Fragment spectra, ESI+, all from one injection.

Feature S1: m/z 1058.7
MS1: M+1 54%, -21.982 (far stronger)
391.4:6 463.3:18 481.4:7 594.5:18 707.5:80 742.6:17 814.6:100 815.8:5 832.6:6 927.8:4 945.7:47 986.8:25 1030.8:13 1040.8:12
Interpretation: Ion formula probably C53H93N7NaO13+. Another ion of the same compound would help confirm this. Confidence 0.73. RT 6218 s. CE 35.

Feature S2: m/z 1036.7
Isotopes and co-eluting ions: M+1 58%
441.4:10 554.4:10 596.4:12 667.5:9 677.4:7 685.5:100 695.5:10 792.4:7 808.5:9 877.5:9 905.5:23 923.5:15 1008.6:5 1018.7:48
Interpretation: Ion formula probably C53H94N7O13+. Confidence 0.52. RT 6221 s. CE 35.
Chance of each structure for C53H93N7O13 [M+H]+: Surfactin C, CC(C)CCCCCCCCCC1CC(O)=NC(CCC(=O)O)C(O)=NC(CC(C)C)C(O)=NC(CC(C)C)C(O)=NC(C(C)C)C(O)=NC(CC(=O)O)C(O)=NC(CC(C)C)C(O)=NC(CC(C)C)C(=O)O1: 0.24 | something else: 0.76

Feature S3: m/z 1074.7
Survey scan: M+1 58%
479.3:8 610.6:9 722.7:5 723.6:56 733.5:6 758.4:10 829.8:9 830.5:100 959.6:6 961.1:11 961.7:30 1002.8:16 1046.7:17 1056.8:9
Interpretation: Ion formula probably C53H93KN7O13+. Another ion of the same compound would help confirm this. Confidence 0.65. RT 6220 s. CE 35.

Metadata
Listed for the study as a whole: food metagenome, blank sample
MS platform: LTQ-FT (Thermo Fisher Scientific)
Sample metadata: food: Natto; organism: food metagenome
Title: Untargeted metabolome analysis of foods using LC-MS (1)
